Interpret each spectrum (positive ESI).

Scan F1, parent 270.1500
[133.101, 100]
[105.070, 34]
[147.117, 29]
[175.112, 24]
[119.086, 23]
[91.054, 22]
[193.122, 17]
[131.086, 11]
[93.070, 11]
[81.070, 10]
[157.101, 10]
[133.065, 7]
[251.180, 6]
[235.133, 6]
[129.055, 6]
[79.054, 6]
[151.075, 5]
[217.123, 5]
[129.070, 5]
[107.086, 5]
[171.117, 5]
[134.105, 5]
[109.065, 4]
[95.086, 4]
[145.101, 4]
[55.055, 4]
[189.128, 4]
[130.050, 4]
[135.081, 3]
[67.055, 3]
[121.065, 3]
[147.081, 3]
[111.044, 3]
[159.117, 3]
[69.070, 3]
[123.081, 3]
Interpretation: Formula candidates: C17H20NO2+ (score 0.18, explains 90%). Small ions: 157.101 C12H13+, 147.117 C11H15+, 133.101 C10H13+, 131.086 C10H11+, 129.070 C10H9+, 119.086 C9H11+, 107.086 C8H11+, 105.070 C8H9+, 93.070 C7H9+, 91.054 C7H7+, 81.070 C6H9+, 79.054 C6H7+. Possible markers: 91.054 (benzyl or tropylium). Retention 3.4 min.

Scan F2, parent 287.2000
[287.200, 100] [C19H27O2+ (precursor)]
[85.029, 71] [C4H5O2+]
[269.190, 42] [C19H25O+ loss of H2O]
[81.070, 38] [C6H9+]
[251.180, 27] [C19H23+ loss of 2 H2O]
[213.164, 20] [C16H21+ loss of C3H6O2]
[241.195, 14] [C18H25+ loss of CH2O2]
[147.117, 13] [C11H15+]
[145.101, 12] [C11H13+]
[229.159, 12] [C16H21O+ loss of C3H6O]
[133.101, 11] [C10H13+]
[159.117, 11] [C12H15+]
[215.180, 10] [C16H23+ loss of C3H4O2]
[95.086, 10] [C7H11+]
[157.101, 10] [C12H13+]
[107.086, 10] [C8H11+]
[200.110, 10]
[105.070, 10] [C8H9+]
[131.086, 10] [C10H11+]
[195.117, 9]
[130.050, 9]
[211.149, 8] [C16H19+ loss of C3H8O2]
[93.070, 8] [C7H9+]
[199.148, 8] [C15H19+ loss of C4H8O2]
[60.081, 8]
[109.101, 8] [C8H13+]
[187.112, 8] [C13H15O+]
[135.117, 7] [C10H15+]
[171.117, 7] [C13H15+]
[185.133, 7] [C14H17+]
[169.101, 7] [C13H13+]
[205.122, 6] [C13H17O2+ loss of C6H10]
[119.086, 6] [C9H11+]
[209.133, 6] [C16H17+ loss of C3H10O2]
[125.096, 6] [C8H13O+]
[143.086, 6] [C11H11+]
Interpretation: Ion formula probably C19H27O2+. Retention 3.4 min.

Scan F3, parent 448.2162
[181.086, 100] [C10H13O3+]
[237.149, 57] [C14H21O3+]
[135.080, 12] [C9H11O+]
[237.183, 6]
[219.138, 5] [C14H19O2+]
[182.089, 4]
[177.128, 3]
[238.152, 3]
[191.143, 3]
[85.029, 3]
[95.086, 3]
[159.117, 2]
[225.148, 2]
[165.128, 2]
[413.181, 2]
[109.101, 2]
[255.161, 1]
[113.023, 1]
[135.117, 1]
[131.034, 1]
[121.101, 1]
[107.086, 1]
[81.070, 1]
[173.133, 1]
Interpretation: Ion formula probably C20H34NO10+. Retention 3.4 min.

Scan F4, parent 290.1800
[77.006, 100] [C2H5OS+]
[94.032, 95] [C2H8NOS+]
[85.029, 11] [C4H5O2+]
[95.086, 8] [C7H11+]
[81.070, 8] [C6H9+]
[133.101, 4] [C10H13+]
[135.117, 4]
[137.133, 4]
[86.032, 4]
[107.086, 4]
[76.022, 3]
[161.133, 3]
[93.070, 3]
[119.086, 3]
[109.101, 3]
[67.055, 3]
[145.101, 3]
[290.179, 3] [C14H28NO3S+ (precursor)]
[105.070, 3]
[147.117, 3]
[58.996, 2]
[69.070, 2]
[159.117, 2]
[209.153, 2]
[273.185, 2]
[121.101, 2]
[173.133, 2]
[91.054, 2]
[237.148, 2]
[177.128, 2]
[191.143, 2]
[271.204, 2]
[55.055, 2]
[253.196, 2]
[151.112, 2]
[131.086, 2]
Interpretation: Ion formula probably C14H28NO3S+. Retention 3.4 min.

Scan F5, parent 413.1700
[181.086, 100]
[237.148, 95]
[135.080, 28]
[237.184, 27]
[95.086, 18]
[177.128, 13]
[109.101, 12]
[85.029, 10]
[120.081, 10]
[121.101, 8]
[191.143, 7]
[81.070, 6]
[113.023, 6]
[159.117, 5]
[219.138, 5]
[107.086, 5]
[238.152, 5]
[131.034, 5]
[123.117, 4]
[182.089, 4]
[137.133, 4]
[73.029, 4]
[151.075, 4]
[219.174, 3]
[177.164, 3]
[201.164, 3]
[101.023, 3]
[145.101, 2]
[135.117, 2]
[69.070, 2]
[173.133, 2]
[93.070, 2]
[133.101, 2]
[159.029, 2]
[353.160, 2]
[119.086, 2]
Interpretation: Formula candidates: C22H25N2O6+ (score 0.34, explains 93%). Small ions: 159.117 C12H15+, 121.101 C9H13+, 120.081 C8H10N+, 113.023 C5H5O3+, 109.101 C8H13+, 107.086 C8H11+, 95.086 C7H11+, 85.029 C4H5O2+, 81.070 C6H9+. Retention 3.4 min.

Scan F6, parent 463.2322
[209.133, 100] [C16H17+]
[269.190, 66] [C19H25O+]
[287.200, 62] [C19H27O2+]
[210.136, 31]
[85.029, 28] [C4H5O2+]
[463.232, 27] [C25H35O8+ (precursor)]
[251.180, 24] [C19H23+]
[81.070, 21] [C6H9+]
[333.221, 20] [C24H29O+]
[189.128, 17] [C13H17O+]
[351.232, 15] [C24H31O2+]
[187.112, 13] [C13H15O+]
[161.096, 11] [C11H13O+]
[159.117, 11] [C12H15+]
[227.144, 10] [C16H19O+]
[334.225, 10]
[119.086, 10] [C9H11+]
[147.117, 10] [C11H15+]
[352.236, 9]
[185.133, 8] [C14H17+]
[76.040, 8]
[426.264, 8]
[199.149, 8] [C15H19+]
[107.086, 8] [C8H11+]
[157.102, 8] [C12H13+]
[133.101, 7] [C10H13+]
[145.101, 7] [C11H13+]
[315.210, 7] [C24H27+]
[197.133, 7] [C15H17+]
[95.086, 6] [C7H11+]
[93.070, 6] [C7H9+]
[105.070, 6] [C8H9+]
[195.117, 6] [C15H15+]
[427.267, 6]
[175.112, 6] [C12H15O+]
[121.101, 6] [C9H13+]
Interpretation: C25H35O8+; most likely C25H34O8 as [M+H]+. No structure assigned. Retention 3.4 min.
Structure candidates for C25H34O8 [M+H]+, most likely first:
6-dehydrotestosterone 17-glucosiduronic acid, CC12CCC(=O)C=C1C=CC1C2CCC2(C)C(OC3OC(C(=O)O)C(O)C(O)C3O)CCC12: 0.07
CC12CCC3C(CC=C4C=C(OC5OC(C(=O)O)C(O)C(O)C5O)CCC43C)C1CCC2=O: 0.05
none of these: 0.88

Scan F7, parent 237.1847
[181.086, 100]
[95.086, 80] [C7H11+]
[135.081, 66] [C9H11O+]
[109.101, 55] [C8H13+]
[237.185, 37] [C15H25O2+ (precursor)]
[121.101, 29] [C9H13+]
[81.070, 24] [C6H9+]
[177.128, 19] [C12H17O+ loss of C3H8O]
[123.117, 19] [C9H15+]
[107.086, 17] [C8H11+]
[163.076, 15]
[177.164, 12] [C13H21+ loss of C2H4O2]
[137.133, 11] [C10H17+]
[93.070, 10] [C7H9+]
[191.143, 10] [C13H19O+ loss of C2H6O]
[219.139, 10]
[67.055, 9] [C5H7+]
[159.117, 9] [C12H15+ loss of C3H10O2]
[135.117, 9] [C10H15+]
[69.070, 8] [C5H9+]
[83.086, 8] [C6H11+]
[121.065, 8] [C8H9O+]
[173.133, 7] [C13H17+ loss of C2H8O2]
[219.174, 7] [C15H23O+ loss of H2O]
[131.086, 5]
[97.101, 5] [C7H13+]
[119.086, 5] [C9H11+]
[163.112, 5] [C11H15O+ loss of C4H10O]
[107.049, 5] [C7H7O+]
[145.101, 5]
[79.054, 5] [C6H7+]
[201.164, 5] [C15H21+ loss of 2 H2O]
[123.081, 5] [C8H11O+]
[149.096, 5] [C10H13O+ loss of C5H12O]
[167.071, 5]
[201.127, 5]
Interpretation: C15H25O2+; most likely C15H24O2 as [M+H]+. No structure assigned. Retention 3.4 min.
Structure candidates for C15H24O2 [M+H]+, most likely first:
farnesoic acid, CC(C)=CCCC(C)=CCCC(C)=CC(=O)O: 0.08
Sanghuanglin, C=C1CCCC(C)(C)C1CCC(C)=CC(=O)O: 0.05
none of these: 0.87

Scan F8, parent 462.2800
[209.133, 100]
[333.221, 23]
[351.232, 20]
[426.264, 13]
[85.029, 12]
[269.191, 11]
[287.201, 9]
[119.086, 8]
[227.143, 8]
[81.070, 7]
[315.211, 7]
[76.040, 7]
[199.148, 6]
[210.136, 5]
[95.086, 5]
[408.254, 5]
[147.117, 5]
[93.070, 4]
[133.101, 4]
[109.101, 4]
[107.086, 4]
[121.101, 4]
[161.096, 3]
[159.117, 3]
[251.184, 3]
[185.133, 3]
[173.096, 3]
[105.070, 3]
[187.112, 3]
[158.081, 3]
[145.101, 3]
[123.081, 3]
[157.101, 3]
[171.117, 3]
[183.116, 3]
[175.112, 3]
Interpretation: Small ions: 119.086 C9H11+, 95.086 C7H11+, 85.029 C4H5O2+, 81.070 C6H9+, 76.040 C2H6NO2+. Retention 3.4 min.

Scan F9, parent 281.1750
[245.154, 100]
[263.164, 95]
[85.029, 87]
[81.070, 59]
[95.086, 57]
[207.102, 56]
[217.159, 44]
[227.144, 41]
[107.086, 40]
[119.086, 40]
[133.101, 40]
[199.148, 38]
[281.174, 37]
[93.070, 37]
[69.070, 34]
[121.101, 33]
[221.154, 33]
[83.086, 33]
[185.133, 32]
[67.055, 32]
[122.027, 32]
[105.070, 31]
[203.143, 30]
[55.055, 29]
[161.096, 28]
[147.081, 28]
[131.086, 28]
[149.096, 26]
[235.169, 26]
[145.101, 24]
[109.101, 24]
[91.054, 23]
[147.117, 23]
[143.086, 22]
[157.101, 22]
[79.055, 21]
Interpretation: Neutral losses: H2O to 263.164, 2 H2O to 245.154, 3 H2O to 227.144, CH2O2 + H2O to 217.159. Small ions: 147.117 C11H15+, 145.101 C11H13+, 133.101 C10H13+, 131.086 C10H11+, 121.101 C9H13+, 119.086 C9H11+, 109.101 C8H13+, 107.086 C8H11+, 105.070 C8H9+, 95.086 C7H11+, 93.070 C7H9+, 91.054 C7H7+, 85.029 C4H5O2+, 83.086 C6H11+, 81.070 C6H9+, 79.055 C6H7+, 69.070 C5H9+, 67.055 C5H7+, 55.055 C4H7+. Possible markers: 91.054 (benzyl or tropylium). Retention 3.4 min.

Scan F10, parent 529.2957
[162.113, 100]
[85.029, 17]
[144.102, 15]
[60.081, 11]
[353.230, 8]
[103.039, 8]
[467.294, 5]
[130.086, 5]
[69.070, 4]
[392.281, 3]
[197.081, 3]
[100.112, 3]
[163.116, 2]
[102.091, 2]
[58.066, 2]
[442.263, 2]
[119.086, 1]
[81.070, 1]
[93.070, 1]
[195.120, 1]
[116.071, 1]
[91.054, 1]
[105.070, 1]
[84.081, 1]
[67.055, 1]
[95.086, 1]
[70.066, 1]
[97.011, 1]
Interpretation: Formula candidates: C26H45N2O7S+ (score 0.23, explains 97%). Small ions: 162.113 C7H16NO3+, 144.102 C7H14NO2+, 103.039 C4H7O3+, 85.029 C4H5O2+, 60.081 C3H10N+. Possible markers: 85.029 (the acylcarnitine marker). Retention 3.4 min.

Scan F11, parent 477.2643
[85.029, 100] [C4H5O2+]
[477.263, 72] [C22H41N2O7S+ (precursor)]
[255.159, 38] [C14H23O4+]
[153.128, 24] [C10H17O+]
[60.081, 15] [C3H10N+]
[232.137, 11] [C11H22NO2S+]
[171.138, 9] [C10H19O2+]
[144.102, 9] [C7H14NO2+]
[130.050, 9] [C5H8NO3+]
[130.087, 7] [C6H12NO2+]
[69.070, 7] [C5H9+]
[249.185, 7] [C16H25O2+]
[95.086, 5] [C7H11+]
[215.110, 5] [C11H19O2S+]
[81.070, 5] [C6H9+]
[247.170, 4] [C16H23O2+]
[135.117, 4] [C10H15+]
[330.174, 4] [C16H28NO4S+]
[93.070, 4]
[109.101, 4]
[107.086, 4]
[287.200, 4]
[133.101, 3]
[83.086, 3]
[265.179, 3]
[247.133, 3]
[73.029, 3]
[147.117, 3]
[121.101, 3]
[141.018, 3]
[67.055, 3]
[151.076, 3]
[265.145, 3]
[348.221, 3]
[119.086, 2]
[105.070, 2]
Interpretation: C22H41N2O7S+; most likely C22H40N2O7S as [M+H]+. No structure assigned. Retention 3.5 min.
Structure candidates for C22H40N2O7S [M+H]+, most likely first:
CCCCCCCC(CC(=O)OC(CC(=O)[O-])C[N+](C)(C)C)SCC(NC(C)=O)C(=O)O (in silico): 0.13
none of these: 0.87

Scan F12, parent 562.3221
[85.029, 100] [C4H5O2+]
[386.291, 86] [C21H40NO5+]
[562.323, 25] [C27H48NO11+ (precursor)]
[60.081, 15] [C3H10N+]
[189.164, 12] [C14H21+]
[387.294, 8]
[95.086, 6] [C7H11+]
[109.101, 6] [C8H13+]
[207.174, 5] [C14H23O+]
[81.070, 5] [C6H9+]
[123.117, 5] [C9H15+]
[144.102, 5] [C7H14NO2+]
[368.280, 4] [C21H38NO4+]
[157.050, 4] [C7H9O4+]
[133.101, 4] [C10H13+]
[309.206, 4]
[69.070, 4]
[67.055, 3]
[147.117, 3]
[83.086, 3]
[119.085, 3]
[141.018, 3]
[107.086, 3]
[163.149, 2]
[97.101, 2]
[93.070, 2]
[86.032, 2]
[91.054, 2]
[447.346, 2]
[55.055, 2]
[121.101, 2]
[161.133, 1]
[135.117, 1]
[137.096, 1]
[151.112, 1]
[387.171, 1]
Interpretation: C27H48NO11+; most likely C27H47NO11 as [M+H]+. No structure assigned. Retention 3.5 min.

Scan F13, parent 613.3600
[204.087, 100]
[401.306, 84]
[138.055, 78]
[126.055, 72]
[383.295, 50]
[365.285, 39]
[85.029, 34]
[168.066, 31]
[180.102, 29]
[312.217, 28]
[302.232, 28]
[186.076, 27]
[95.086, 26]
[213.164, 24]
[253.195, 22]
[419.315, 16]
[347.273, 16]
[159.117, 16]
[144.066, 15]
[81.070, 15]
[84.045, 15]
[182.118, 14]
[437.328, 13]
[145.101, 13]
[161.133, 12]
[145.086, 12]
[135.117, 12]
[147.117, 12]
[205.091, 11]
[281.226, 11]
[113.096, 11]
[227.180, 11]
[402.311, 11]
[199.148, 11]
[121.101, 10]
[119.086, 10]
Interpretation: Ion formula probably C32H53O11+. Another ion of the same compound would help confirm this. Much of the strong signal is not assigned to this ion. Retention 3.5 min.

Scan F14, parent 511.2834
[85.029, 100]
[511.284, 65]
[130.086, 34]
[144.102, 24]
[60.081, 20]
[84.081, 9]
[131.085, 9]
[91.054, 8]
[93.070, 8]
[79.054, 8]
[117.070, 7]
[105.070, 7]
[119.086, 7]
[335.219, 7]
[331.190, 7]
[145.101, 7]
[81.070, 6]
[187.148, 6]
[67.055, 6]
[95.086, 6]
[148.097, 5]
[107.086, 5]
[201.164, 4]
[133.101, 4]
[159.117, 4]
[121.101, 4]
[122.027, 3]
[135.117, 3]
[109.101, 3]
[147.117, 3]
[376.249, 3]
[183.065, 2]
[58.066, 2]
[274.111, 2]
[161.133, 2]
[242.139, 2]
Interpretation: Formula candidates: C26H43N2O6S+ (score 0.40, explains 100%). Small ions: 145.101 C11H13+, 131.085 C10H11+, 119.086 C9H11+, 117.070 C9H9+, 105.070 C8H9+, 95.086 C7H11+, 93.070 C7H9+, 91.054 C7H7+, 85.029 C4H5O2+, 84.081 C5H10N+, 81.070 C6H9+, 79.054 C6H7+, 67.055 C5H7+, 60.081 C3H10N+. Possible markers: 85.029 (the acylcarnitine marker). Retention 3.5 min.

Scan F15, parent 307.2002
[182.118, 100] [C10H16NO2+]
[122.097, 34] [C8H12N+]
[247.181, 19] [C15H23N2O+ loss of C2H4O2]
[164.107, 10] [C10H14NO+]
[307.201, 10] [C17H27N2O3+ (precursor)]
[126.091, 7] [C7H12NO+]
[83.086, 5] [C6H11+]
[183.121, 4]
[55.055, 2]
[289.188, 2]
[123.100, 1]
[147.044, 1]
[248.184, 1]
[95.086, 1]
[105.070, 1]
Interpretation: Ion formula probably C17H27N2O3+. Retention 3.5 min.

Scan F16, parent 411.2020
[109.101, 100] [C8H13+]
[135.117, 94] [C10H15+]
[93.070, 83] [C7H9+]
[107.086, 76] [C8H11+]
[189.164, 65] [C14H21+]
[133.101, 37] [C10H13+]
[95.086, 33] [C7H11+]
[235.131, 30]
[147.117, 28] [C11H15+]
[119.086, 28] [C9H11+]
[85.029, 22] [C4H5O2+]
[81.070, 21] [C6H9+]
[217.159, 18] [C15H21O+]
[121.101, 18] [C9H13+]
[175.148, 16] [C13H19+]
[105.070, 16] [C8H9+]
[69.070, 15] [C5H9+]
[179.107, 14] [C11H15O2+]
[161.096, 13] [C11H13O+]
[173.133, 12] [C13H17+]
[113.023, 11] [C5H5O3+]
[67.055, 11] [C5H7+]
[109.065, 11] [C7H9O+]
[235.168, 11]
[131.034, 10] [C5H7O4+]
[91.054, 9] [C7H7+]
[131.086, 9] [C10H11+]
[145.101, 8] [C11H13+]
[161.133, 7] [C12H17+]
[73.029, 7] [C3H5O2+]
[157.101, 7] [C12H13+]
[139.076, 7] [C8H11O2+]
[149.133, 7] [C11H17+]
[159.117, 7] [C12H15+]
[83.086, 7] [C6H11+]
[175.112, 6] [C12H15O+]
Interpretation: Ion formula probably C21H31O8+. Retention 3.5 min.

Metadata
Species: Homo sapiens
Acquired on: Q Exactive
Sample metadata: clinical group: healthy; material: urine; extract: methanol; method: C18 positive ESI, Q Exactive
Data set: Amerindians UrbanizationGradient
Keywords: feces, urine, skin, urban
Repository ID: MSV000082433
